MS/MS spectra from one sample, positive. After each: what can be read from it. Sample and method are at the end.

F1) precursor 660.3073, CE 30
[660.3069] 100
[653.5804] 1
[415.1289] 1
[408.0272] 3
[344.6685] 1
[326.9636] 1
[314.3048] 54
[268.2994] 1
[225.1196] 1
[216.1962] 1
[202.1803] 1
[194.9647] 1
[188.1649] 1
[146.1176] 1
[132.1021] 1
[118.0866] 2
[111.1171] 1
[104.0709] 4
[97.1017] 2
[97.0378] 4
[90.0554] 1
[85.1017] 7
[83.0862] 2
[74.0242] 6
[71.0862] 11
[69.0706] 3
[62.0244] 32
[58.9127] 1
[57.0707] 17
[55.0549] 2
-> Low-mass fragments fit 104.0709 C4H10NO2+, 85.1017 C6H13+, 74.0242 C2H4NO2+. Formula: undetermined. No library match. Retention time: 813 s.

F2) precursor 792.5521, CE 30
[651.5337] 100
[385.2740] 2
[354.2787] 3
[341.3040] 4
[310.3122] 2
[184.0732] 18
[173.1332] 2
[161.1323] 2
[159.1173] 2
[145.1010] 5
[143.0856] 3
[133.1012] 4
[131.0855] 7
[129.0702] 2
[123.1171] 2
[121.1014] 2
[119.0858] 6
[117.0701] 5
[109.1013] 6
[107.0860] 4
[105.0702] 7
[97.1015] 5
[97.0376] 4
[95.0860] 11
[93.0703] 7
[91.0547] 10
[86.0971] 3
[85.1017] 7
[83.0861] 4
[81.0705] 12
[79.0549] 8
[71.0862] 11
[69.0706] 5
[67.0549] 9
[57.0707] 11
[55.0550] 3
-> Composition C45H79NO8P+; not identified further. Retention time: 831 s.

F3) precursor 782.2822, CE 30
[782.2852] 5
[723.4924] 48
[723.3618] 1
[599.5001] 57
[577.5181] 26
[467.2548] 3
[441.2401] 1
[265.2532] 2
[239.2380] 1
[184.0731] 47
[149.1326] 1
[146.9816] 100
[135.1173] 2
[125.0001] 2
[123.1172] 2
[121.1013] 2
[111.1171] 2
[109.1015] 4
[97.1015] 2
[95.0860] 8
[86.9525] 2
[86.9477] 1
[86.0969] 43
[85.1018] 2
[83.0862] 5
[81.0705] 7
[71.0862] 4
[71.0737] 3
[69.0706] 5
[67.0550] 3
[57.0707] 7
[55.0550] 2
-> Low-mass fragments fit 95.0860 C7H11+, 86.0969 C5H12N+, 83.0862 C6H11+, 81.0705 C6H9+. Formula: undetermined. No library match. The spectrum may be mixed. Retention time: 822 s.

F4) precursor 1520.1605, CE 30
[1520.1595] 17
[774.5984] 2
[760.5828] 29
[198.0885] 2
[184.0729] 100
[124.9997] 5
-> Probably PC 34:1, C42H82NO8P, as [2M+H]+. Another ion of the same compound would help confirm this. Retention time: 818 s.
Peak formulas, by exact mass: 124.9997 C2H6O4P+; 184.0729 C5H15NO4P+; 1520.1595 precursor

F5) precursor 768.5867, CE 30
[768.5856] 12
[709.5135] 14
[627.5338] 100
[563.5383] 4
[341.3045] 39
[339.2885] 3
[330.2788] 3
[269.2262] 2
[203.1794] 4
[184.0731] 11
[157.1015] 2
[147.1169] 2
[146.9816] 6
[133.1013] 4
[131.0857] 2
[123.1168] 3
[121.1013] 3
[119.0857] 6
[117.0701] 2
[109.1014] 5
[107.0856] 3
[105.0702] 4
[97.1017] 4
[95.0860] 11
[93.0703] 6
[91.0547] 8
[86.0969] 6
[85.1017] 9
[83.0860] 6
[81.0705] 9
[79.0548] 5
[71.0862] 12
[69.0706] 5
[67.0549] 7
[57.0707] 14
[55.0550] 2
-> Ion formula probably C44H83NO7P+. This scan alone may not settle the call. The spectrum may be mixed. Retention time: 836 s.

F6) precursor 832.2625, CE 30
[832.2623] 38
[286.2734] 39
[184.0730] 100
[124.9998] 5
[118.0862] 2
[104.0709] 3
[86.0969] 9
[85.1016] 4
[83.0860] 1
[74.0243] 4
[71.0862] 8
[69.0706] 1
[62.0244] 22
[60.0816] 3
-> Low-mass fragments fit 86.0969 C5H12N+, 71.0862 C5H11+. Formula: undetermined. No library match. Retention time: 812 s.

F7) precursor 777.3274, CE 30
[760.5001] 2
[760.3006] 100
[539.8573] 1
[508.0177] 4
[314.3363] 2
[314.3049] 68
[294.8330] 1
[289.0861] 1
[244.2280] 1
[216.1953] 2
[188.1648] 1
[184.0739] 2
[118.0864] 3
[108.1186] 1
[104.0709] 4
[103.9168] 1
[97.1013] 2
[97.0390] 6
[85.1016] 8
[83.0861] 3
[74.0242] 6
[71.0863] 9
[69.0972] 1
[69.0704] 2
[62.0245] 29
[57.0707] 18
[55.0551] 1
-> Low-mass fragments fit 85.1016 C6H13+, 74.0242 C2H4NO2+. Formula: undetermined. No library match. Retention time: 832 s.

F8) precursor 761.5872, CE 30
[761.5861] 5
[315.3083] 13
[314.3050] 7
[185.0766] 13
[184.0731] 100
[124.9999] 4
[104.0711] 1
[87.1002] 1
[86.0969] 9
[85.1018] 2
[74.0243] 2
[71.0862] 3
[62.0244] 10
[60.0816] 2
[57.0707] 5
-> [M+H]+ of PC 34:1, C42H82NO8P. What was isolated is the M+1 isotope of that ion. Retention time: 830 s.

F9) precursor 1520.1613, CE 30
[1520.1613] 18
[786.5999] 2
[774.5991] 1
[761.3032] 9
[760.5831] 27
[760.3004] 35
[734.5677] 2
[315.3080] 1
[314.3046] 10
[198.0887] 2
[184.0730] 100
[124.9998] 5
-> [2M+H]+ of PC 34:1, C42H82NO8P. Another ion of the same compound would help confirm this. Retention time: 829 s.
Peak formulas, by exact mass: 124.9998 C2H6O4P+; 184.0730 C5H15NO4P+; 1520.1613 precursor

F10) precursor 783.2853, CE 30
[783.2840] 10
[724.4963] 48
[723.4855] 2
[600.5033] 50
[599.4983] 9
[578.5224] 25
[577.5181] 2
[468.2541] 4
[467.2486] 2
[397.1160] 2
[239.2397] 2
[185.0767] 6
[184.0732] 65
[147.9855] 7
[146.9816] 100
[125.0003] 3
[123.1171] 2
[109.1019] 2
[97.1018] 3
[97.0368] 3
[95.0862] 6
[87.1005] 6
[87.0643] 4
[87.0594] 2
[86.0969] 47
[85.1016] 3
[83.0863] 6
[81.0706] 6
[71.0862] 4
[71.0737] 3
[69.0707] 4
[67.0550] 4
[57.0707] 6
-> Low-mass fragments fit 95.0862 C7H11+, 86.0969 C5H12N+. Formula: undetermined. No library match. Retention time: 825 s.

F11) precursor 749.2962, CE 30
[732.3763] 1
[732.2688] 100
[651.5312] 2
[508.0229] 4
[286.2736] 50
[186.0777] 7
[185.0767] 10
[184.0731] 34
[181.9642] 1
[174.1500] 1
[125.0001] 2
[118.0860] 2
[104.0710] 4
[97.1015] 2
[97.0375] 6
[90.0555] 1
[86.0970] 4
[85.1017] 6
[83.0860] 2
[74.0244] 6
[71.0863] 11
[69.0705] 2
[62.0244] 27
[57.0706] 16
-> Low-mass fragments fit 85.1017 C6H13+. Formula: undetermined. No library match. Retention time: 808 s.

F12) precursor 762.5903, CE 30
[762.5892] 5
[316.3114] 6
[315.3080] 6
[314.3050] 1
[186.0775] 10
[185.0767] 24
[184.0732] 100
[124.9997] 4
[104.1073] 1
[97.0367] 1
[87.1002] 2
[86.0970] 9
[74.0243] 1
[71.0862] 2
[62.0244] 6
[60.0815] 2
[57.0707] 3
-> [M+H]+ of PC 34:1, C42H82NO8P. What was isolated is the M+2 isotope of that ion. Retention time: 830 s.

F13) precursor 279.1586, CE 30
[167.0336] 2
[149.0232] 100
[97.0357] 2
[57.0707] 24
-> Likely formula C16H22O4 ([M+H]+, ion C16H23O4+). Class: Benzene and substituted derivatives. Retention time: 810 s.
Candidates for C16H22O4 [M+H]+, with the chance of each: Dibutyl phthalate, CCCCOC(=O)c1ccccc1C(=O)OCCCC (0.30); Diisobutyl phthalate, CC(C)COC(=O)c1ccccc1C(=O)OCC(C)C (0.11); other (0.59)
Peak formulas, by exact mass: 57.0707 C4H9+; 149.0232 C8H5O3+

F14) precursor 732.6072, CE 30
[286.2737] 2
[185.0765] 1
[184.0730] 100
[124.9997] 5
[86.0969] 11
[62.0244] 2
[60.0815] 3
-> Composition C41H84N2O6P+; not identified further. What was isolated is the M+1 isotope of that ion. The spectrum may be mixed. Retention time: 811 s.

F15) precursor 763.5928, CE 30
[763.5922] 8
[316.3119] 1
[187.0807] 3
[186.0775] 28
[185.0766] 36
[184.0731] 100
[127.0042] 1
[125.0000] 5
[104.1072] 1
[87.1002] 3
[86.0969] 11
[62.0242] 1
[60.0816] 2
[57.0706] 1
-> Ion formula probably C41H84N2O8P+. Retention time: 823 s.
Peak formulas, by exact mass: 86.0969 C5H12N+; 125.0000 C2H6O4P+; 184.0731 C5H15NO4P+; 763.5922 precursor

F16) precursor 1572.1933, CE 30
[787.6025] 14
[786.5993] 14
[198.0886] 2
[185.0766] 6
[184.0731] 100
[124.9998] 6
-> [2M+H]+ of PC 36:2, C44H84NO8P. Another ion of the same compound would help confirm this. Retention time: 828 s.
Peak formulas, by exact mass: 124.9998 C2H6O4P+; 184.0731 C5H15NO4P+

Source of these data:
Organism or sample type: Mus musculus
Acquired on: Thermo Q Exactive Plus Orbitrap
Sample metadata: strain: N2A Piezo1 knockout cell line; method: positive ionization, reversed phase lipidomics; material: Neuro2A cells; time: 48 hours after transfection; chromatography: Reversed phase; Agilent InfinityLab Poroshell 120 EC-C18 (100 x 3mm,2.7um)
Data set: Analysis of lipid profiles of N2A-Pz1-KO cells expressing tdTOMATO-vector (mock), TMEM120A, or TMEM120B
